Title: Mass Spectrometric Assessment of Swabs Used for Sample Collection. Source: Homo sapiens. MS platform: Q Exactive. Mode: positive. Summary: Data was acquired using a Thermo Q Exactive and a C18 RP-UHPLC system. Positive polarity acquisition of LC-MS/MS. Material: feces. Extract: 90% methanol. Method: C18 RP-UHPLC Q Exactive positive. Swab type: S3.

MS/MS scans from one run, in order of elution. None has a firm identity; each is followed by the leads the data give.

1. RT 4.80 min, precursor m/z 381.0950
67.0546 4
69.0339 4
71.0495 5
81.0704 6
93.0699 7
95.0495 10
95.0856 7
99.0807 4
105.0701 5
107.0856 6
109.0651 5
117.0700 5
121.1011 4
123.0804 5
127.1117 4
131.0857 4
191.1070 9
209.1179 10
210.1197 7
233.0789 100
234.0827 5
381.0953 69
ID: Small ions: 123.0804 C8H11O+, 107.0856 C8H11+, 95.0856 C7H11+, 95.0495 C6H7O+, 93.0699 C7H9+, 81.0704 C6H9+. Ranked ion formulas (unconfirmed): C19H18NaO7+ (score 0.09, explains 91%).

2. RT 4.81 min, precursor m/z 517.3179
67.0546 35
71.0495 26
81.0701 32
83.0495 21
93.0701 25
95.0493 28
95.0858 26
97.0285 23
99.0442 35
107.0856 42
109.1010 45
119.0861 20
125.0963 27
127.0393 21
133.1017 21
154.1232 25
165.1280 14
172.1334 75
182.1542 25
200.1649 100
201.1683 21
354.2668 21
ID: Best ion formula, uncertain: C30H45O7+. This scan alone may not settle the call. Confidence 0.70.
Assigned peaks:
67.0546 C5H7+
71.0495 C4H7O+
81.0701 C6H9+
83.0495 C5H7O+
93.0701 C7H9+
95.0493 C6H7O+
95.0858 C7H11+
97.0285 C5H5O2+
99.0442 C5H7O2+
107.0856 C8H11+
109.1010 C8H13+
119.0861 C9H11+
127.0393 C6H7O3+
165.1280 C11H17O+

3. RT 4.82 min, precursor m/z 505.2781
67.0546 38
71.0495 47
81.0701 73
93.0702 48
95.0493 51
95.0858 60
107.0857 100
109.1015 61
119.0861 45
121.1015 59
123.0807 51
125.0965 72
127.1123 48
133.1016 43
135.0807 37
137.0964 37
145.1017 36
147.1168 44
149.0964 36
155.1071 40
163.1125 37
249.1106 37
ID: Best ion formula, uncertain: C26H42NaO8+. This scan alone may not settle the call. Confidence 0.73.
Assigned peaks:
67.0546 C5H7+
71.0495 C4H7O+
81.0701 C6H9+
93.0702 C7H9+
95.0493 C6H7O+
95.0858 C7H11+
107.0857 C8H11+
109.1015 C8H13+
119.0861 C9H11+
123.0807 C8H11O+
127.1123 C8H15O+
135.0807 C9H11O+
137.0964 C9H13O+
145.1017 C11H13+
147.1168 C11H15+
149.0964 C10H13O+
155.1071 C9H15O2+
163.1125 C11H15O+
249.1106 C12H18NaO4+

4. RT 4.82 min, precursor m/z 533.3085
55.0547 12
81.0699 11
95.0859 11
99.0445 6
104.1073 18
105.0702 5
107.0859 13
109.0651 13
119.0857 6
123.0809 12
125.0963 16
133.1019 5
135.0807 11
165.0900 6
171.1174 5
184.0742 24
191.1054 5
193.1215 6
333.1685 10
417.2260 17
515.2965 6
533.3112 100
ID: Small ions: 171.1174 C13H15+, 135.0807 C9H11O+, 123.0809 C8H11O+, 119.0857 C9H11+, 109.0651 C7H9O+, 107.0859 C8H11+, 105.0702 C8H9+, 104.1073 C5H14NO+, 99.0445 C5H7O2+, 95.0859 C7H11+, 81.0699 C6H9+, 55.0547 C4H7+. Often a marker: 104.1073 (choline); isomers are possible.

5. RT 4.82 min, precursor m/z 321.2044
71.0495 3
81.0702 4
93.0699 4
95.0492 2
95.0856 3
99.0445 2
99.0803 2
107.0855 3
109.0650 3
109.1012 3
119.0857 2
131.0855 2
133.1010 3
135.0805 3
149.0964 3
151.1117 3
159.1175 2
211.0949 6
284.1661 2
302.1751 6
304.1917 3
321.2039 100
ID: Small ions: 151.1117 C10H15O+, 149.0964 C10H13O+, 135.0805 C9H11O+, 131.0855 C10H11+, 119.0857 C9H11+, 109.1012 C8H13+, 109.0650 C7H9O+, 107.0855 C8H11+, 99.0803 C6H11O+, 99.0445 C5H7O2+, 95.0856 C7H11+, 95.0492 C6H7O+, 93.0699 C7H9+, 81.0702 C6H9+, 71.0495 C4H7O+.

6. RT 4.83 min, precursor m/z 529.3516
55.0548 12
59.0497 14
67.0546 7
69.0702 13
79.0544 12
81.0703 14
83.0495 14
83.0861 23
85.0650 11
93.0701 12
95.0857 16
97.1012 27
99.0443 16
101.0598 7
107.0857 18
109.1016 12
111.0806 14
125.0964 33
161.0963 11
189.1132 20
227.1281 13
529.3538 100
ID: Small ions: 111.0806 C7H11O+, 109.1016 C8H13+, 107.0857 C8H11+, 101.0598 C5H9O2+, 99.0443 C5H7O2+, 97.1012 C7H13+, 95.0857 C7H11+, 93.0701 C7H9+, 85.0650 C5H9O+, 83.0861 C6H11+, 83.0495 C5H7O+, 81.0703 C6H9+, 79.0544 C6H7+, 69.0702 C5H9+, 67.0546 C5H7+, 59.0497 C3H7O+, 55.0548 C4H7+.

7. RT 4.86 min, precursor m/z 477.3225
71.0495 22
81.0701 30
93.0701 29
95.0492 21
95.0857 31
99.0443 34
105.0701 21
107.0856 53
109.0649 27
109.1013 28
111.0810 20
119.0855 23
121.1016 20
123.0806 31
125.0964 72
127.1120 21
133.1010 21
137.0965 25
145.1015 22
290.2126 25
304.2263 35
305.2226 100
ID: Ion formula C28H45O6+; adduct and structure open. Confidence 0.95.
Assigned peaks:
71.0495 C4H7O+
81.0701 C6H9+
93.0701 C7H9+
95.0492 C6H7O+
95.0857 C7H11+
99.0443 C5H7O2+
105.0701 C8H9+
107.0856 C8H11+
109.0649 C7H9O+
109.1013 C8H13+
111.0810 C7H11O+
119.0855 C9H11+
123.0806 C8H11O+
127.1120 C8H15O+
137.0965 C9H13O+
145.1015 C11H13+

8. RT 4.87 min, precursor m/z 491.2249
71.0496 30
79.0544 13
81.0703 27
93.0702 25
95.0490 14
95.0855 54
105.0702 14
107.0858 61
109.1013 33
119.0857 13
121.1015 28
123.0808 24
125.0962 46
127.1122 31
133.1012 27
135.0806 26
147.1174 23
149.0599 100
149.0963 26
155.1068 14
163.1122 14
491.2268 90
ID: Best ion formula, uncertain: C24H36NaO9+. This ion alone may not settle the call. Confidence 0.66.
Assigned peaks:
71.0496 C4H7O+
79.0544 C6H7+
81.0703 C6H9+
93.0702 C7H9+
95.0490 C6H7O+
95.0855 C7H11+
105.0702 C8H9+
107.0858 C8H11+
109.1013 C8H13+
119.0857 C9H11+
123.0808 C8H11O+
127.1122 C8H15O+
135.0806 C9H11O+
147.1174 C11H15+
149.0599 C9H9O2+
149.0963 C10H13O+
155.1068 C9H15O2+
163.1122 C11H15O+
491.2268 C24H36NaO9+ (precursor)
